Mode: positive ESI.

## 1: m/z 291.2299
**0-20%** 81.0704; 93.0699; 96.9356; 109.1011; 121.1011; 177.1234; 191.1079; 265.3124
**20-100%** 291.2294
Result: C17H32NaO2+; most likely C17H32O2 as [M+Na]+. No structure assigned. This ion alone may not settle the call. It comes off at 392 s.
Peak assignments: 81.0704 = C6H9+; 93.0699 = C7H9+ (C10H23NaO2 lost); 109.1011 = C8H13+ (C9H19NaO2 lost); 121.1011 = C9H13+ (C8H19NaO2 lost); 291.2294 = C17H32NaO2+ (precursor)

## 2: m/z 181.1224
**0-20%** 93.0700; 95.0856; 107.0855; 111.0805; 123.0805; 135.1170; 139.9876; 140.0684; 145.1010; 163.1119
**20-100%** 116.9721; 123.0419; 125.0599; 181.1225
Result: C11H17O2+; most likely C11H16O2 as [M+H]+. No structure assigned. It comes off at 405 s.
Peak assignments: 93.0700 = C7H9+ (C4H8O2 lost); 95.0856 = C7H11+ (C4H6O2 lost); 107.0855 = C8H11+ (C3H6O2 lost); 111.0805 = C7H11O+ (C4H6O lost); 123.0805 = C8H11O+ (C3H6O lost); 125.0599 = C7H9O2+ (C4H8 lost); 135.1170 = C10H15+ (CH2O2 lost); 145.1010 = C11H13+ (2 H2O lost); 163.1119 = C11H15O+ (H2O lost); 181.1225 = C11H17O2+ (precursor)

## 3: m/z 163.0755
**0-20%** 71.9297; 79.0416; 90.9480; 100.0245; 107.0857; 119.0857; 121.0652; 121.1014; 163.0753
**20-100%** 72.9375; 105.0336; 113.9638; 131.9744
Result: The ion is C10H11O2+. Much of the strong signal is not assigned to this ion. It comes off at 390 s.

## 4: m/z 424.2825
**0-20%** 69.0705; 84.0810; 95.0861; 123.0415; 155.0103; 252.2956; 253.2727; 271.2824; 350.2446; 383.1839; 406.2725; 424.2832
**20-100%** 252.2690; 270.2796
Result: C20H43NO6P+; most likely C20H42NO6P as [M+H]+. No structure assigned. Class: Glycerophospholipids. It comes off at 359 s.
Peak assignments: 69.0705 = C5H9+; 84.0810 = C5H10N+; 95.0861 = C7H11+; 155.0103 = C3H8O5P+; 252.2690 = C17H34N+ (C3H9O6P lost); 270.2796 = C17H36NO+ (C3H7O5P lost); 406.2725 = C20H41NO5P+ (H2O lost); 424.2832 = C20H43NO6P+ (precursor)

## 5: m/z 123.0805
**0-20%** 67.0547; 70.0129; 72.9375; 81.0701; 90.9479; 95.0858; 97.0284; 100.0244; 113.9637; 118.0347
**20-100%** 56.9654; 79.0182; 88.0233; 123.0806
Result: C8H11O+; most likely C8H10O as [M+H]+. No structure assigned. It comes off at 374 s.

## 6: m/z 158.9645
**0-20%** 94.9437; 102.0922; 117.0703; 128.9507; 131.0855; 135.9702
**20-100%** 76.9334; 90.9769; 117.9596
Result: Likely inorganic or metal-containing ion. It comes off at 405 s.

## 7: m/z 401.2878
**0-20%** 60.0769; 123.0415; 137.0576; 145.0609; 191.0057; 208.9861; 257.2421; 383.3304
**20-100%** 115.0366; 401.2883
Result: Tentative composition C20H42NaO6+. It comes off at 361 s.
Peak assignments: 115.0366 = C3H8NaO3+; 401.2883 = C20H42NaO6+ (precursor)

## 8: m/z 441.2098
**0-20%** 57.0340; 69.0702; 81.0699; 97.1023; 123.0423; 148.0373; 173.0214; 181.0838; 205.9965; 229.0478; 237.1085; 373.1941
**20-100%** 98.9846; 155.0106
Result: Low-mass fragments fit 81.0699 C6H9+, 69.0702 C5H9+, 57.0340 C3H5O+. It comes off at 364 s.

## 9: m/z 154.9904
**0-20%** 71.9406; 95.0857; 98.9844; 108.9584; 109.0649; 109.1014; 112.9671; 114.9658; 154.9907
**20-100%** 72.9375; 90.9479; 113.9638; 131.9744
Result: Likely inorganic or metal-containing ion. It comes off at 378 s.

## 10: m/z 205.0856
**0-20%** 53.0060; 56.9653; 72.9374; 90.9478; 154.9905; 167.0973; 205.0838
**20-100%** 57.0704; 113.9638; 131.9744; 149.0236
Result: The ion is C12H13O3+. Much of the strong signal is not assigned to this ion. It comes off at 398 s.

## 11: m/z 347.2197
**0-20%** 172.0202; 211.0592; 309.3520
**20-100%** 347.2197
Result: Tentative composition C19H32NaO4+. This ion alone may not settle the call. It comes off at 370 s.

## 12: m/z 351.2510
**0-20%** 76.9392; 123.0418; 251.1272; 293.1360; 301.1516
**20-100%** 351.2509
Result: Tentative composition C19H36NaO4+. It comes off at 385 s.

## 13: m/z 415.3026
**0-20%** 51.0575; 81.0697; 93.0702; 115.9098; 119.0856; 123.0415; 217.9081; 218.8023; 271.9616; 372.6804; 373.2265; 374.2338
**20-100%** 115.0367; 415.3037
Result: Low-mass fragments fit 119.0856 C9H11+, 93.0702 C7H9+, 81.0697 C6H9+. It comes off at 381 s.

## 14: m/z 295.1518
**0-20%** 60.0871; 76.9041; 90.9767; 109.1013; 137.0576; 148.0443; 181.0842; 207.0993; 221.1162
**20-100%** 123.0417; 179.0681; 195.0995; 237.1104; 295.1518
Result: C14H24NaO5+; most likely C14H24O5 as [M+Na]+. No structure assigned. It comes off at 406 s.
Peak assignments: 109.1013 = C8H13+ (C6H11NaO5 lost); 123.0417 = C5H8NaO2+ (C9H16O3 lost); 137.0576 = C6H10NaO2+ (C8H14O3 lost); 179.0681 = C8H12NaO3+ (C6H12O2 lost); 181.0842 = C8H14NaO3+ (C6H10O2 lost); 195.0995 = C9H16NaO3+ (C5H8O2 lost); 207.0993 = C10H16NaO3+ (C4H8O2 lost); 237.1104 = C11H18NaO4+ (C3H6O lost); 295.1518 = C14H24NaO5+ (precursor)
Chance of each structure for C14H24O5 [M+Na]+: CC(CC1COC(C)(C)O1)C1OC(C)(C)OC1C=O 0.10; CC=CC1OC(C)(C)OC1C(O)C1COC(C)(C)O1 0.05; other 0.85

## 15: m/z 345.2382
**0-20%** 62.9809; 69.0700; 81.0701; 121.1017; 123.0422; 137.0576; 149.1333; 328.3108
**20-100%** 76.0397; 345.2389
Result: Low-mass fragments fit 121.1017 C9H13+, 81.0701 C6H9+, 76.0397 C2H6NO2+, 69.0700 C5H9+. Tentative formulas, best first: C17H33N2O5+ (score 0.18, explains 54%). It comes off at 406 s.

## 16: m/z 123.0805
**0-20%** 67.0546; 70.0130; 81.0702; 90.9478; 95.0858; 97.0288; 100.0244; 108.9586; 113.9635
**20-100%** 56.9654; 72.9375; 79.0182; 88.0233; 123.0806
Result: C8H11O+; most likely C8H10O as [M+H]+. No structure assigned. It comes off at 404 s.

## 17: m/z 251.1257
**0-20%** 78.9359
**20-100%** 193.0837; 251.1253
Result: The ion is C12H20NaO4+. This scan alone may not settle the call. It comes off at 384 s.
Peak assignments: 193.0837 = C9H14NaO3+ (C3H6O lost); 251.1253 = C12H20NaO4+ (precursor)

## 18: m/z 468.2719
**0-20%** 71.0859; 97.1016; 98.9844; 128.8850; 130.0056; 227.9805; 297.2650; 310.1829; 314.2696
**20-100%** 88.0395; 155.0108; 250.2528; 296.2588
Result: Tentatively the lipid LPS O-15:1 (C21H42NO8P, [M+H]+). It comes off at 353 s.
Peak assignments: 71.0859 = C5H11+; 88.0395 = C3H6NO2+; 97.1016 = C7H13+; 98.9844 = H4O4P+; 155.0108 = C3H8O5P+; 250.2528 = C17H32N+; 296.2588 = C18H34NO2+ (C3H9O6P lost); 314.2696 = C18H36NO3+ (C3H7O5P lost)

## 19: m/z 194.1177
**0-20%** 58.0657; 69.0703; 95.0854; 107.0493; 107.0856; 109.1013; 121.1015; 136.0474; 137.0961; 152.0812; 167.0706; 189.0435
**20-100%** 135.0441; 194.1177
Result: [M]+ of C11H16NO2; best candidate, uncertain: (4-carboxyphenyl)methyl-trimethylazanium, C[N+](C)(C)Cc1ccc(C(=O)O)cc1. It comes off at 408 s.
Peak assignments: 58.0657 = C3H8N+ (C8H8O2 lost); 135.0441 = C8H7O2+ (C3H9N lost); 194.1177 = C11H16NO2+ (precursor)
Chance of each structure for C11H16NO2 [M]+: (4-carboxyphenyl)methyl-trimethylazanium, C[N+](C)(C)Cc1ccc(C(=O)O)cc1 0.56; (3-carboxyphenyl)methyl-trimethylazanium, C[N+](C)(C)Cc1cccc(C(=O)O)c1 0.06; other 0.38

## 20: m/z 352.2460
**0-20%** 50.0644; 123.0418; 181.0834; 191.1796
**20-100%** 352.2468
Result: Tentative composition C18H35NNaO4+. It comes off at 384 s.
Peak assignments: 123.0418 = C5H8NaO2+; 181.0834 = C8H14NaO3+ (C10H21NO lost); 191.1796 = C14H23+ (C4H12NNaO4 lost); 352.2468 = C18H35NNaO4+ (precursor)
Chance of each structure for C18H35NO4 [M+Na]+: 3-[2-carboxyethyl(dodecyl)amino]propanoic acid, CCCCCCCCCCCCN(CCC(=O)O)CCC(=O)O 0.26; other 0.74

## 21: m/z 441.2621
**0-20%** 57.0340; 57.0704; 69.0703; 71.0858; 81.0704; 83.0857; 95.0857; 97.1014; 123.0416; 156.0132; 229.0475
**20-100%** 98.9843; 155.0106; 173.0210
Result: Tentatively the lipid LPG O-14:1 (C20H41O8P, [M+H]+). It comes off at 358 s.
Peak assignments: 57.0340 = C3H5O+; 57.0704 = C4H9+; 69.0703 = C5H9+; 83.0857 = C6H11+; 97.1014 = C7H13+; 98.9843 = H4O4P+; 155.0106 = C3H8O5P+; 173.0210 = C3H10O6P+; 229.0475 = C6H14O7P+

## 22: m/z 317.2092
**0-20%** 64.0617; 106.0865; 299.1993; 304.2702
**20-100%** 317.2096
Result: Tentative composition C18H30NaO3+. This scan alone may not settle the call. It comes off at 355 s.

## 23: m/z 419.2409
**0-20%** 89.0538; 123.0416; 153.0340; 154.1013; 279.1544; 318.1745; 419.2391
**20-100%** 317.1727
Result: Tentative composition C22H36NaO6+. It comes off at 402 s.
Peak assignments: 123.0416 = C5H8NaO2+; 317.1727 = C17H26NaO4+ (C5H10O2 lost); 419.2391 = C22H36NaO6+ (precursor)

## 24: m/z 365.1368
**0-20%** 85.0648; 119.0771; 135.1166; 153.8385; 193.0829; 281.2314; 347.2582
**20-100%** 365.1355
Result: Tentative composition C20H22NaO5+. This scan alone may not settle the call. It comes off at 388 s.

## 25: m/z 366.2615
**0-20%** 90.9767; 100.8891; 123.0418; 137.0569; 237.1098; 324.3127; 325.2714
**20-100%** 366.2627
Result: Tentative composition C19H37NNaO4+. It comes off at 403 s.
Peak assignments: 123.0418 = C5H8NaO2+; 137.0569 = C6H10NaO2+; 237.1098 = C11H18NaO4+ (C8H19N lost); 366.2627 = C19H37NNaO4+ (precursor)
Chance of each structure for C19H37NO4 [M+Na]+: 2-[(2-methylpropan-2-yl)oxycarbonylamino]tetradecanoic acid, CCCCCCCCCCCCC(NC(=O)OC(C)(C)C)C(=O)O 0.29; Ser-C16:0, CCCCCCCCCCCCCCCC(=O)NC(CO)C(=O)O 0.11; other 0.60

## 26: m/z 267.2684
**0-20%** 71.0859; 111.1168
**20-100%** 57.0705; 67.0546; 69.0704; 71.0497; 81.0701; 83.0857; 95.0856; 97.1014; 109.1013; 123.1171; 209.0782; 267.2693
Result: Tentatively the lipid FOH 18:2 (C18H34O, [M+H]+). It comes off at 397 s.
Peak assignments: 57.0705 = C4H9+; 67.0546 = C5H7+; 69.0704 = C5H9+ (C13H26O lost); 71.0497 = C4H7O+ (C14H28 lost); 71.0859 = C5H11+ (C13H24O lost); 81.0701 = C6H9+ (C12H26O lost); 83.0857 = C6H11+ (C12H24O lost); 95.0856 = C7H11+ (C11H24O lost); 97.1014 = C7H13+ (C11H22O lost); 109.1013 = C8H13+ (C10H22O lost); 111.1168 = C8H15+ (C10H20O lost); 123.1171 = C9H15+ (C9H20O lost); 267.2693 = C18H35O+ (precursor)

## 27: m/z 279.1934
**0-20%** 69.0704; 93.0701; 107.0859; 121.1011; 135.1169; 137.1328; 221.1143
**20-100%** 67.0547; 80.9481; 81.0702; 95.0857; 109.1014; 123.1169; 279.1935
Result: Tentative composition C15H28NaO3+. It comes off at 379 s.
Peak assignments: 67.0547 = C5H7+; 69.0704 = C5H9+; 81.0702 = C6H9+ (C9H19NaO3 lost); 93.0701 = C7H9+ (C8H19NaO3 lost); 95.0857 = C7H11+ (C8H17NaO3 lost); 107.0859 = C8H11+ (C7H17NaO3 lost); 109.1014 = C8H13+ (C7H15NaO3 lost); 121.1011 = C9H13+ (C6H15NaO3 lost); 123.1169 = C9H15+ (C6H13NaO3 lost); 135.1169 = C10H15+ (C5H13NaO3 lost); 137.1328 = C10H17+ (C5H11NaO3 lost); 221.1143 = C11H18NaO3+ (C4H10 lost); 279.1935 = C15H28NaO3+ (precursor)

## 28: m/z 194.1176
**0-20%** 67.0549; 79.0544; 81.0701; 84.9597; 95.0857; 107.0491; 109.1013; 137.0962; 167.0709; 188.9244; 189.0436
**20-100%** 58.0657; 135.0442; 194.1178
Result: [M]+ of C11H16NO2; best candidate, uncertain: (4-carboxyphenyl)methyl-trimethylazanium, C[N+](C)(C)Cc1ccc(C(=O)O)cc1. It comes off at 378 s.
Peak assignments: 58.0657 = C3H8N+ (C8H8O2 lost); 67.0549 = C5H7+ (C6H9NO2 lost); 81.0701 = C6H9+ (C5H7NO2 lost); 95.0857 = C7H11+ (C4H5NO2 lost); 135.0442 = C8H7O2+ (C3H9N lost); 194.1178 = C11H16NO2+ (precursor)
Chance of each structure for C11H16NO2 [M]+: (4-carboxyphenyl)methyl-trimethylazanium, C[N+](C)(C)Cc1ccc(C(=O)O)cc1 0.55; (3-carboxyphenyl)methyl-trimethylazanium, C[N+](C)(C)Cc1cccc(C(=O)O)c1 0.06; other 0.39

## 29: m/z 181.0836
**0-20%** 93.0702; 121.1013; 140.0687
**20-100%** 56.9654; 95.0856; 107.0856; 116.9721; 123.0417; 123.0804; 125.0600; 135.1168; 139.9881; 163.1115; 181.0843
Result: Tentative composition C8H14NaO3+. The call may need more than this one scan. It comes off at 404 s.

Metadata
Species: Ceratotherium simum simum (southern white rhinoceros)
Instrument: Q Exactive
Sample metadata: latitude and longitude as deposited: 32.88 N, 117.23 W; setting: zoo; health: healthy; extract: methanol-water (1:1); method: C18 reverse phase, positive ESI, Q Exactive; material: feces; sex: female
Title: SD Zoo - Rhino fecal samples 2019
Repository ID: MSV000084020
